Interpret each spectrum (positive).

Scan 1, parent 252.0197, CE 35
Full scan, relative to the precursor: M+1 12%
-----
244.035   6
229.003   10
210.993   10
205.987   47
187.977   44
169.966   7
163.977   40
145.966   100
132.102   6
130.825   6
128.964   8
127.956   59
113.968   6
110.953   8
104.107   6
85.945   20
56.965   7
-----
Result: Likely inorganic or metal-containing ion. Observed at 13.3 min.

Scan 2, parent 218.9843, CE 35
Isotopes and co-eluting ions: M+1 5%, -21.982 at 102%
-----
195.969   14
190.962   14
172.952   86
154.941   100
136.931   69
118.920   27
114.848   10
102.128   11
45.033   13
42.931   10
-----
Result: Likely inorganic or metal-containing ion. Observed at 13.3 min.

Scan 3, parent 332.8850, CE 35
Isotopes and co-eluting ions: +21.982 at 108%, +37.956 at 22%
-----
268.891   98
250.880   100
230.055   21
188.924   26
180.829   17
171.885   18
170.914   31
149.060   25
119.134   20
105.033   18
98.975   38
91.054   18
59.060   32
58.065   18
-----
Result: Likely inorganic or metal-containing ion. Observed at 13.3 min.

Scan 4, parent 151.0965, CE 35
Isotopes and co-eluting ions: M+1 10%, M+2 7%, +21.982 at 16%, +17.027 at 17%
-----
89.059   11 C4H9O2+ loss of C2H6O2
45.033   100 C2H5O+ loss of C4H10O3
-----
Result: [M+H]+ of C6H14O4; best candidate, uncertain: Triethylene glycol, OCCOCCOCCO. Class: Organooxygen compounds. Observed at 13.0 min.
Chance of each structure for C6H14O4 [M+H]+: Triethylene glycol, OCCOCCOCCO 0.52; other 0.48

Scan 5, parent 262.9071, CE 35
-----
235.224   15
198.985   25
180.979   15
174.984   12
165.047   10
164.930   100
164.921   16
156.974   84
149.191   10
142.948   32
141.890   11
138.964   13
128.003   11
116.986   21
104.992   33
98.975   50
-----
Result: Likely inorganic or metal-containing ion. The spectrum may be mixed. Observed at 13.1 min.

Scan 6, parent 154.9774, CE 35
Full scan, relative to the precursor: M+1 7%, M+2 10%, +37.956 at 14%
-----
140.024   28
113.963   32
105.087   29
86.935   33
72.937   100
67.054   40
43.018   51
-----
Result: Likely inorganic or metal-containing ion. A better scan would help confirm this. Observed at 13.3 min.

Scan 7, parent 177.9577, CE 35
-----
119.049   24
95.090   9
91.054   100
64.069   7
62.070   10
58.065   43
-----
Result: Not annotated. The spectrum may be mixed. Observed at 13.0 min.

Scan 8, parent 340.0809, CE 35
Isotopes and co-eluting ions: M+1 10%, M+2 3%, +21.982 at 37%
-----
256.092   10 C10H14N3O5+ loss of H4O3S
211.038   28 C5H11N2O5S+ loss of C5H7NO3
199.072   23 C8H11N2O4+ loss of C2H7NO4S
193.027   44 C5H9N2O4S+ loss of C5H9NO4
181.061   44 C8H9N2O3+ loss of C2H9NO5S
155.081   36 C7H11N2O2+ loss of C3H7NO6S
153.065   10 C7H9N2O2+ loss of C3H9NO6S
145.061   12 C5H9N2O3+ loss of C5H9NO5S
131.045   100 C4H7N2O3+
130.050   46 C5H8NO3+
113.034   19 C4H5N2O2+
99.055   11 C4H7N2O+
93.956   6
85.039   52 C3H5N2O+
84.044   61 C4H6NO+
76.039   21 C2H6NO2+
52.978   6
-----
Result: Likely NC(CCC(=O)NC(CS(=O)O)C(=O)NCC(=O)O)C(=O)O or a close isomer (C10H17N3O8S, [M+H]+). Class: Carboxylic acids and derivatives. Observed at 13.0 min.
Chance of each structure for C10H17N3O8S [M+H]+: NC(CCC(=O)NC(CS(=O)O)C(=O)NCC(=O)O)C(=O)O 0.73; other 0.27

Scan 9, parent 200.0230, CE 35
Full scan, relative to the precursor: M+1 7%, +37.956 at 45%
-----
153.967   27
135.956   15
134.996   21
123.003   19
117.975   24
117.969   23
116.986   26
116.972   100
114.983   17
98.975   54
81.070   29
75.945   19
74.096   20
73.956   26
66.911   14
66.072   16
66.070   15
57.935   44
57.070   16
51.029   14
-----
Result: Likely inorganic or metal-containing ion. Observed at 13.1 min.

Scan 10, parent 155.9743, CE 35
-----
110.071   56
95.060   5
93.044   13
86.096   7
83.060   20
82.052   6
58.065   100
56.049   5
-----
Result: No annotation. The spectrum may be mixed. Observed at 13.0 min.

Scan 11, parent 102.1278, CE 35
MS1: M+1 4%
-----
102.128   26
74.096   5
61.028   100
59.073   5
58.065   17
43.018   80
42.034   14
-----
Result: Ion formula C6H16N+; adduct and structure open. Much of the strong signal is not assigned to this ion. Observed at 13.4 min.

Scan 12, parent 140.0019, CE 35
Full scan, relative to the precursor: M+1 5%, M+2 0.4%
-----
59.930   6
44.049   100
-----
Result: Likely inorganic or metal-containing ion. A better scan would help confirm this. Observed at 13.1 min.

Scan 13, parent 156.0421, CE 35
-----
110.071   46
95.060   5
93.044   10
86.096   6
83.060   15
82.052   5
58.065   100 C3H8N+ loss of H3PO4
56.049   6 C3H6N+ loss of H5O4P
-----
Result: Best ion formula, uncertain: C3H11NO4P+. This spectrum alone may not be enough to confirm it. The spectrum may be mixed. Observed at 13.0 min.
Chance of each structure for C3H10NO4P [M+H]+: N-Methylethanolamine phosphate, CNCCOP(=O)(O)O 0.29; other 0.71

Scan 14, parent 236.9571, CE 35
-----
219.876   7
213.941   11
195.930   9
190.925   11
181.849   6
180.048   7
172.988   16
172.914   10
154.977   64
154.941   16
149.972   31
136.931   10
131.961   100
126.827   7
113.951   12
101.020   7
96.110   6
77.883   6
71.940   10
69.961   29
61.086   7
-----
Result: Likely inorganic or metal-containing ion. Observed at 13.0 min.

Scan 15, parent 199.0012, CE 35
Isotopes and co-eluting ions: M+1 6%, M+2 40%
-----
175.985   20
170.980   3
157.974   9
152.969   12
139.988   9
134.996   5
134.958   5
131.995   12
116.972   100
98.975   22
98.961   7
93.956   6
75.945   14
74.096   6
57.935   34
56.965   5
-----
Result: Likely inorganic or metal-containing ion. Observed at 13.3 min.

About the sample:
Sample origin: Homo sapiens
Acquired on: Thermo Orbitrap Fusion Lumos Tribrid
Run details: method: HILIC positive mode; treatment: rapamycin (mTOR inhibitor); health: leukemia, short-term responder to CD19 CAR T therapy; material: CAR-T cells; outcome: Short term responders
Data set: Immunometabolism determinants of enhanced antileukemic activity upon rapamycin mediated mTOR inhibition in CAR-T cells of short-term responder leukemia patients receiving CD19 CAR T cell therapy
